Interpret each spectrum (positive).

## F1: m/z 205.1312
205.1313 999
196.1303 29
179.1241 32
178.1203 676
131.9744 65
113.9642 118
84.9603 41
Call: Ion formula C10H18N2NaO+; adduct and structure open. A better scan would help confirm this. Confidence 0.93. Retention time: 202 s.
Annotated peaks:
- 205.1313 precursor
- 178.1203 C9H17NNaO+ loss of HCN

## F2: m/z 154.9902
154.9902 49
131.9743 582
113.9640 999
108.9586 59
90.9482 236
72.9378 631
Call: Likely inorganic or metal-containing ion. Confidence 0.80. Retention time: 191 s.

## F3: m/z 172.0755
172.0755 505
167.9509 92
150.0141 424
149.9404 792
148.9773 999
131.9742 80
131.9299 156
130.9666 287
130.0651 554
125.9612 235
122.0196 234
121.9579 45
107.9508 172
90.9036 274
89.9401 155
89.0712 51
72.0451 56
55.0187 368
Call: Tentative composition C11H10NO+. Much of the strong signal is not assigned to this ion. Retention time: 226 s.

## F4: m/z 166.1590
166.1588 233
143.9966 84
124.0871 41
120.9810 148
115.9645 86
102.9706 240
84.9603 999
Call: Ion formula C11H20N+; adduct and structure open. Possibly formed in the source. Much of the strong signal is not assigned to this ion. Retention time: 238 s.

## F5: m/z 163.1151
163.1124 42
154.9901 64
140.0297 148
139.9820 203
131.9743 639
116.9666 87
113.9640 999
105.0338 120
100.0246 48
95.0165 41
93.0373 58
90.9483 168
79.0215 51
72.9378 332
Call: Tentative composition C8H19OS+. The call may need more than this one scan. Much of the strong signal is not assigned to this ion. Retention time: 251 s.

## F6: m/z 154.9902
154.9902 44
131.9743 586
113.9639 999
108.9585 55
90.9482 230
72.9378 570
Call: Likely inorganic or metal-containing ion. Confidence 0.80. Retention time: 230 s.

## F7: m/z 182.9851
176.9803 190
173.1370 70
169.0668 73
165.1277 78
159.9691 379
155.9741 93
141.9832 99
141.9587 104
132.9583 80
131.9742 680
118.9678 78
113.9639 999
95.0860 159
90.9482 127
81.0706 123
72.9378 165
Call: Likely inorganic or metal-containing ion. Confidence 0.80. Retention time: 233 s.

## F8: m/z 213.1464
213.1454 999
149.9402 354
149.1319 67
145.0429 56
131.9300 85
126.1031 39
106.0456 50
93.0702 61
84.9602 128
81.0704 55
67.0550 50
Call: By mass alone: 126.1031 C6H12N3+. Retention time: 242 s.

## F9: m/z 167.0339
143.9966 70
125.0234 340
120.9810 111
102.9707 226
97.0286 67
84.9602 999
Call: Likely inorganic or metal-containing ion. Confidence 0.80. Retention time: 234 s.

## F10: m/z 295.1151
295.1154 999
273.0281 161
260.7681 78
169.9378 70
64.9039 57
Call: Tentative composition C13H20NaO6+. Another ion of the same compound would help confirm this. Retention time: 246 s.

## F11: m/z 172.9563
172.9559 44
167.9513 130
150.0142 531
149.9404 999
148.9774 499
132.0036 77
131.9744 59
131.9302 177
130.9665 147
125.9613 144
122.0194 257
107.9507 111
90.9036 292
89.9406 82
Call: Likely inorganic or metal-containing ion. Confidence 0.80. Retention time: 232 s.

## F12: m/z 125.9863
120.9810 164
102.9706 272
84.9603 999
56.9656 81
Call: Reads as calcium adduct ion (CaC3H4NO2+). Confidence 0.65. Retention time: 226 s.

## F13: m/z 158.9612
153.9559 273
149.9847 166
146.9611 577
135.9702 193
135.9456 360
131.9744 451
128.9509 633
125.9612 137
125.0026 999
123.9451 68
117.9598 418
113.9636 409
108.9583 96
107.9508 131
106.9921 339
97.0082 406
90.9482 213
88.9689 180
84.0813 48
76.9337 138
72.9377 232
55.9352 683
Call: Likely inorganic or metal-containing ion. Confidence 0.80. Retention time: 217 s.

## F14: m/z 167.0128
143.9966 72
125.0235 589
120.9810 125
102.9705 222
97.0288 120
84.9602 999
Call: Reads as calcium adduct ion (CaC5H7N2O2+). Confidence 0.83. Retention time: 233 s.

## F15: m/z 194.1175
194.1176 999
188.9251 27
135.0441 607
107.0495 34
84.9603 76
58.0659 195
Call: [M]+ of C11H16NO2; best candidate, uncertain: (4-carboxyphenyl)methyl-trimethylazanium, C[N+](C)(C)Cc1ccc(C(=O)O)cc1. Confidence 0.57. Retention time: 230 s.
Annotated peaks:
- 194.1176 precursor
- 135.0441 C8H7O2+ loss of C3H9N
- 107.0495 C7H7O+ loss of C4H9NO
- 58.0659 C3H8N+
Structure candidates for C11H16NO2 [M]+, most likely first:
- (4-carboxyphenyl)methyl-trimethylazanium, C[N+](C)(C)Cc1ccc(C(=O)O)cc1: 0.57
- (3-carboxyphenyl)methyl-trimethylazanium, C[N+](C)(C)Cc1cccc(C(=O)O)c1: 0.06
- something else: 0.37

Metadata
Organism: Rattus norvegicus
MS platform: Q Exactive
Latitude and longitude as deposited: 42.06 N, 87.67 W
Strain: Sprague Dawley
Time: time point 4
Sleep: ad libitum
Material: blood plasma
Method: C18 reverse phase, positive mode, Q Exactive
Extract: methanol-water methanol-water (4:1)
Treatment: prebiotic diet (GOS and polydextrose)
Dataset: ONR Primary - Stool and Plasma
